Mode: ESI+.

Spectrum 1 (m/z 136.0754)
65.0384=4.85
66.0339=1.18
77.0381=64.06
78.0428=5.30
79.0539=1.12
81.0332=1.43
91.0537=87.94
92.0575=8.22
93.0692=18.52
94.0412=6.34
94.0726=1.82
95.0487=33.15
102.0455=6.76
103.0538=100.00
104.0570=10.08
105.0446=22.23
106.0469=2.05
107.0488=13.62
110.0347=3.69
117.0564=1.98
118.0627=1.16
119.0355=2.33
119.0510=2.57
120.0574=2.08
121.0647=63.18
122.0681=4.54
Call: Neutral losses: HNCO to 93.0692, CH3NO to 91.0537. Assigned ions: 107.0488 C7H7O+, 95.0487 C6H7O+, 93.0692 C7H9+, 91.0537 C7H7+, 77.0381 C6H5+, 65.0384 C5H5+. Ion formula C8H10NO+; adduct and structure open. Possibly formed in the source. RT 0.3 min.

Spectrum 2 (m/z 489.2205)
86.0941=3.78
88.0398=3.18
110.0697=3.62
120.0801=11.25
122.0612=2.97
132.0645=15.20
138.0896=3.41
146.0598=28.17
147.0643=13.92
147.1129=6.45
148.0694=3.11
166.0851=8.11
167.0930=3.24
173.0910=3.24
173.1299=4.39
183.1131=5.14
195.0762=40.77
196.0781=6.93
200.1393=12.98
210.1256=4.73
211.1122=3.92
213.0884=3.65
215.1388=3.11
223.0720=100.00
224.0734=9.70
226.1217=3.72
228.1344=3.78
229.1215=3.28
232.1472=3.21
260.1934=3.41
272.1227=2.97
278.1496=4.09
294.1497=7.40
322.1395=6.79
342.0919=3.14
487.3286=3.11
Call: By mass alone: 147.1129 C6H15N2O2+, 120.0801 C8H10N+. No formula scored well. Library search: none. RT 0.5 min.

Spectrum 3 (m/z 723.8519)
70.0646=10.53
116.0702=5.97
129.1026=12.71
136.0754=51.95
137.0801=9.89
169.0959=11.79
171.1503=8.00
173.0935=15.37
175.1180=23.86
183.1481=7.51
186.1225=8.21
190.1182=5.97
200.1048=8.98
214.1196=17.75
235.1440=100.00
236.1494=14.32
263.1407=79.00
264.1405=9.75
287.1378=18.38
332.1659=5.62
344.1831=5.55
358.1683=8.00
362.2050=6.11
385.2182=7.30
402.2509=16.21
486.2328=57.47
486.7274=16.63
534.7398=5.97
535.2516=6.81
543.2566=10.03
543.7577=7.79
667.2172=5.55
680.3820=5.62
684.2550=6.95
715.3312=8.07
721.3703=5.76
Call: By mass alone: 129.1026 C6H13N2O+, 116.0702 C5H10NO2+, 70.0646 C4H8N+. No formula scored well. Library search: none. RT 2.8 min.

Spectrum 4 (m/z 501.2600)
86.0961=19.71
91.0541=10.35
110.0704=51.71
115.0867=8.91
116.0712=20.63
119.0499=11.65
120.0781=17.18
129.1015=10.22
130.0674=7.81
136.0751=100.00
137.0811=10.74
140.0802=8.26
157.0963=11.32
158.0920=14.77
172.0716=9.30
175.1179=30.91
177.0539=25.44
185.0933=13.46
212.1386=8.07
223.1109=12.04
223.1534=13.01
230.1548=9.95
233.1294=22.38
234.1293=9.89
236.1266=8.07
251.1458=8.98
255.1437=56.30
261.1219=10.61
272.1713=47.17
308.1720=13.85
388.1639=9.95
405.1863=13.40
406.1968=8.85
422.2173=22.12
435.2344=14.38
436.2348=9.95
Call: By mass alone: 172.0716 C6H10N3O3+, 158.0920 C6H12N3O2+, 116.0712 C5H10NO2+, 115.0867 C5H11N2O+, 91.0541 C7H7+, 86.0961 C5H12N+. Often a marker: 86.0961 (leucine or isoleucine immonium); isomers are possible. No formula scored well. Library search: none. RT 3.3 min.

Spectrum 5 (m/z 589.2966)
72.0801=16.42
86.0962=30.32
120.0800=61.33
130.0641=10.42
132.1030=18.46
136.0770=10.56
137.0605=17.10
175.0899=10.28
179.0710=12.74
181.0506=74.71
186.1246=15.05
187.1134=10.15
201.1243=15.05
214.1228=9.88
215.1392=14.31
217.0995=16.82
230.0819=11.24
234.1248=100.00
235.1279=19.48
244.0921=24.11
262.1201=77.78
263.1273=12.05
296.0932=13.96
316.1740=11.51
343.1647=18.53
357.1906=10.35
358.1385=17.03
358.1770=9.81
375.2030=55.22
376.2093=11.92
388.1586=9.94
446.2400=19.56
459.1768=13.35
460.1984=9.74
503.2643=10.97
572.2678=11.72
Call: Neutral losses: NH3 to 572.2678. By mass alone: 137.0605 C8H9O2+, 120.0800 C8H10N+, 86.0962 C5H12N+, 72.0801 C4H10N+. Often a marker: 120.0800 (phenylalanine immonium), 86.0962 (leucine or isoleucine immonium); isomers are possible. No formula scored well. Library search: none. RT 3.6 min.

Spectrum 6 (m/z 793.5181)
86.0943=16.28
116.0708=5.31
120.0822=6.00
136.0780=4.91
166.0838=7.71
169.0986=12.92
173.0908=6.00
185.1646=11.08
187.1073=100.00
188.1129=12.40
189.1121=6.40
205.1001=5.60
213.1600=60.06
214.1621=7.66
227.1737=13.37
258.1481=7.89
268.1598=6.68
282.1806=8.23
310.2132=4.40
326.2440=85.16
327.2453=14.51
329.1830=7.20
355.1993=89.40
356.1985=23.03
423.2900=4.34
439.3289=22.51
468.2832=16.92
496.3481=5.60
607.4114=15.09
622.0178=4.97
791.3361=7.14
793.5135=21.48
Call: Best ion formula, uncertain: C39H69N8O9+. RT 3.8 min.

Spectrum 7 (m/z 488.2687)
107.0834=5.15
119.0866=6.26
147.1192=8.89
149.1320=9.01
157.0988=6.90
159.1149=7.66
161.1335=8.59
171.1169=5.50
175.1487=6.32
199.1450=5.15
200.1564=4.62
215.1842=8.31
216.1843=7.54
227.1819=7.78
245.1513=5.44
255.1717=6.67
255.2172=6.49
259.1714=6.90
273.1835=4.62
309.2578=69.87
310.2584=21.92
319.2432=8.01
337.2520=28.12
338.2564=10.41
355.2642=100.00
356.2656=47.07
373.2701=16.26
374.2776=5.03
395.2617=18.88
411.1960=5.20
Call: By mass alone: 171.1169 C13H15+, 149.1320 C11H17+. No formula scored well. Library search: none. RT 4.9 min.

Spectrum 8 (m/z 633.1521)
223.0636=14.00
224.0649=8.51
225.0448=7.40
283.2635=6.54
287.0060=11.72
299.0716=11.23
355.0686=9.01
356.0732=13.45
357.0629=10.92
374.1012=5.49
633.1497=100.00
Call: Likely siloxane background ion. A better scan would help confirm this. RT 9.1 min.

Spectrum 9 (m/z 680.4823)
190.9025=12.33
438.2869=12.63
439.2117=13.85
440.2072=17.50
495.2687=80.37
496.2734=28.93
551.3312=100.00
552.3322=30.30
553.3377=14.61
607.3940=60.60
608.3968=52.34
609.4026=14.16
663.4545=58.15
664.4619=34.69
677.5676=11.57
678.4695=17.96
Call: Neutral losses: NH3 to 663.4545. Peaks explained: 663.4545 C42H64O4P+, 607.3940 C38H56O4P+, 551.3312 C34H48O4P+. [M+NH4]+ of C42H63O4P, probably Tris(2,4-di-tert-butylphenyl)phosphate, CC(C)(C)c1ccc(OP(=O)(Oc2ccc(C(C)(C)C)cc2C(C)(C)C)Oc2ccc(C(C)(C)C)cc2C(C)(C)C)c(C(C)(C)C)c1. Class: Organic phosphoric acids and derivatives. RT 11.2 min.
Ranked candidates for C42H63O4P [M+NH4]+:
Tris(2,4-di-tert-butylphenyl)phosphate, CC(C)(C)c1ccc(OP(=O)(Oc2ccc(C(C)(C)C)cc2C(C)(C)C)Oc2ccc(C(C)(C)C)cc2C(C)(C)C)c(C(C)(C)C)c1 (0.80)
none of these (0.20)

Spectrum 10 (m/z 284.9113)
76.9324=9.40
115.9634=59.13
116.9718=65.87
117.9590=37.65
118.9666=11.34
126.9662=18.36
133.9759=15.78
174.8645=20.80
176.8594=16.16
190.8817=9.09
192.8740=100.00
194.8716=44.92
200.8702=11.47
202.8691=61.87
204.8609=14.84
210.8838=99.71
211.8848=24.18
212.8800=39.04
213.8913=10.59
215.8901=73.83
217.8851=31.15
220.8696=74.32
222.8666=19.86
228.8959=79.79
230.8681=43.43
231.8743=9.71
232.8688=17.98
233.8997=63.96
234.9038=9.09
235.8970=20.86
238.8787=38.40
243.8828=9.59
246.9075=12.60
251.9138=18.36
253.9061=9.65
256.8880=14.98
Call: Likely inorganic or metal-containing ion. RT 11.3 min.

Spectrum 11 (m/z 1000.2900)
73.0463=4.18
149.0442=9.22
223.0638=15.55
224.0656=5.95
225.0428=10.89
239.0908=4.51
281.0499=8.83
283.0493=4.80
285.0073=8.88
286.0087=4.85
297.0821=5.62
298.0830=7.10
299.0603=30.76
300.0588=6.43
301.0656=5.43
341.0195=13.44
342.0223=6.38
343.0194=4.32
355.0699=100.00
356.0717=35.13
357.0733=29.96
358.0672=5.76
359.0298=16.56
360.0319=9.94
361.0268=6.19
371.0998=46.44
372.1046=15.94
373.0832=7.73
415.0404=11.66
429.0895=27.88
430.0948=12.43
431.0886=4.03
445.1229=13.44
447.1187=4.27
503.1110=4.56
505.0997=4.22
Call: Likely siloxane background ion. RT 11.4 min.

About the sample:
Source: Acinonyx jubatus
MS platform: maXis
This injection: extract: 50% methanol; method: C18 UHPLC, maXis Q-TOF, positive mode; material: feces; treatment: diet transition phase 3
Title: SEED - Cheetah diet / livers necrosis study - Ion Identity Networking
